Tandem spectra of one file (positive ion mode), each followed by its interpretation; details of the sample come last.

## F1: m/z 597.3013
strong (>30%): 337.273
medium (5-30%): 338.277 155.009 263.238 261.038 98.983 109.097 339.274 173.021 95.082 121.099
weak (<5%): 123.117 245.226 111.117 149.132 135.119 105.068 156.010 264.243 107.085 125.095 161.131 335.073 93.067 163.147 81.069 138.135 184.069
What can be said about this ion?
Tentatively the lipid LPI 18:2 (C27H49O12P, [M+H]+). Retention time: 6.1 min.
Peak formulas, by exact mass: 337.273 C21H37O3+ | 263.238 C18H31O+ | 245.226 C18H29+ | 155.009 C3H8O5P+ | 123.117 C9H15+ | 121.099 C9H13+ | 98.983 H4O4P+

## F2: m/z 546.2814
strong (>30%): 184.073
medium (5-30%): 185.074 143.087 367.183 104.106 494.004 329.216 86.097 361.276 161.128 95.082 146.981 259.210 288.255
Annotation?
C26H45NO9P+; most likely C26H44NO9P as [M+H]+. No structure assigned. Class: Glycerophospholipids. This scan alone may not settle the call. Retention time: 6.2 min.
Peak formulas, by exact mass: 361.276 C23H37O3+ (C3H8NO6P lost) | 288.255 C16H34NO3+ | 104.106 C5H14NO+ | 86.097 C5H12N+

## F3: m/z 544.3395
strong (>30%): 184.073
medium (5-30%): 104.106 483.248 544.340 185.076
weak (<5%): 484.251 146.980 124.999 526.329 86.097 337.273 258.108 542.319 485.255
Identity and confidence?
Likely the lipid LPC 20:4 (C28H50NO7P, [M+H]+). Retention time: 6.3 min.
Peak formulas, by exact mass: 544.340 precursor | 104.106 C5H14NO+

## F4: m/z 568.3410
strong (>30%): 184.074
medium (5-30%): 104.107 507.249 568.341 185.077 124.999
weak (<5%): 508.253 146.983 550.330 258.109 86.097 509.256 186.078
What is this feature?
Likely the lipid LPC 22:6 (C30H50NO7P, [M+H]+). Retention time: 6.3 min.
Peak formulas, by exact mass: 568.341 precursor | 124.999 C2H6O4P+ | 104.107 C5H14NO+

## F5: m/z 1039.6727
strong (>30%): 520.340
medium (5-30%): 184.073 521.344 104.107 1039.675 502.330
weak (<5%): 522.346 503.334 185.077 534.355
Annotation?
Best ion formula, uncertain: C52H101N2O14P2+. Much of the strong signal is not assigned to this ion. Retention time: 6.4 min.

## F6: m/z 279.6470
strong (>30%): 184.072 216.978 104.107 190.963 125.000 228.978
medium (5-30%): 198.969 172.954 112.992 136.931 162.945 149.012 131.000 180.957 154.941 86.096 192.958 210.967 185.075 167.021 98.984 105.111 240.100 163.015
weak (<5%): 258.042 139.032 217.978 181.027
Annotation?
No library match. Formula: undetermined. Retention time: 6.4 min.

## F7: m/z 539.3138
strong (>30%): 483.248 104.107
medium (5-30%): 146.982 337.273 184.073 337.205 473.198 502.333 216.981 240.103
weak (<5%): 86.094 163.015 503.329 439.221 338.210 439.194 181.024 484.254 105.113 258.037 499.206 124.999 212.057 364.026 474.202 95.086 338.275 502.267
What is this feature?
Best ion formula, uncertain: C27H48NaO9+. Another ion of the same compound would help confirm this. Much of the strong signal is not assigned to this ion. Retention time: 6.4 min.

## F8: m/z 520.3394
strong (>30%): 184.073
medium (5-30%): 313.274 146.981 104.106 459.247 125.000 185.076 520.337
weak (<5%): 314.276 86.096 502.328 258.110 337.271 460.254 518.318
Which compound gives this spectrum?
Tentatively the lipid LPC 18:2 (C26H50NO7P, [M+H]+). Retention time: 6.5 min.
Peak formulas, by exact mass: 520.337 precursor | 313.274 C19H37O3+ | 125.000 C2H6O4P+ | 104.106 C5H14NO+

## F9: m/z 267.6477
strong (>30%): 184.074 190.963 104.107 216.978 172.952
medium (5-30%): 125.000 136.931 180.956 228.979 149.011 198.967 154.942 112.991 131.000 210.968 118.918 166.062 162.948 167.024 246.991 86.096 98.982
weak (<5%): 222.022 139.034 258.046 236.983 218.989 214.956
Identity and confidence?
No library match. Formula: undetermined. Retention time: 6.6 min.

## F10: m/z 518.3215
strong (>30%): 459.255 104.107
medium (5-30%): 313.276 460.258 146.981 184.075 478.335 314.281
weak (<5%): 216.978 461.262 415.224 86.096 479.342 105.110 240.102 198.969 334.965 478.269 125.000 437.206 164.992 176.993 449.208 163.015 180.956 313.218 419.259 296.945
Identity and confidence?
Composition C24H50NNaO7P+; not identified further. Retention time: 6.6 min.

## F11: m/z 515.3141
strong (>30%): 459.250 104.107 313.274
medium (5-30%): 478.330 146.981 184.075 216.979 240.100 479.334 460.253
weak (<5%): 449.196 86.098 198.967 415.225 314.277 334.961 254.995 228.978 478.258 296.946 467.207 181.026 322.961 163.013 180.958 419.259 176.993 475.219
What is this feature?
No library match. Formula: undetermined. Precursor loses C4H8 to 459.250. Fragments with one fitting formula: 104.107 C5H14NO+. Commonly read as 104.107 (choline), though other structures fit. Retention time: 6.6 min.

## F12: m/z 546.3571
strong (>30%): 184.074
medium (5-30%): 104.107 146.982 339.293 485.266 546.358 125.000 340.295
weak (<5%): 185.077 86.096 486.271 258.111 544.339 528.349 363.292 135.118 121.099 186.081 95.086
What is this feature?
Likely the lipid LPC 20:3 (C28H52NO7P, [M+H]+). Retention time: 6.6 min.
Peak formulas, by exact mass: 546.358 precursor | 146.982 C4H4O4P+ | 125.000 C2H6O4P+ | 104.107 C5H14NO+

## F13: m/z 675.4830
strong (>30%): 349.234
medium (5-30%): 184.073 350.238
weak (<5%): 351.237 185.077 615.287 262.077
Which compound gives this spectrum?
Best ion formula, uncertain: C38H68NaO8+. Retention time: 6.7 min.

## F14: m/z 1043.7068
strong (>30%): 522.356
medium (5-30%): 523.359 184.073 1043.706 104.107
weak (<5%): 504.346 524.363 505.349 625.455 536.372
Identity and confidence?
Composition C52H105N2O14P2+; not identified further. Much of the strong signal is not assigned to this ion. Retention time: 6.7 min.

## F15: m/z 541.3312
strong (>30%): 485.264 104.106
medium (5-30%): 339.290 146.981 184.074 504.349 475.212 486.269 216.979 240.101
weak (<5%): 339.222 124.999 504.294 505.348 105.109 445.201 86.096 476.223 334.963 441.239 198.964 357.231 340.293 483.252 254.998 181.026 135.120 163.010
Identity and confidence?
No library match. Formula: undetermined. Precursor loses C4H8 to 485.264. Fragments with one fitting formula: 104.106 C5H14NO+. Commonly read as 104.106 (choline), though other structures fit. Retention time: 6.7 min.

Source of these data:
Source: Homo sapiens
Instrument: maXis
Material: plasma
Project: S aureus infection biomarkers
Keywords: GNPS, Metabolomics, plasma, human
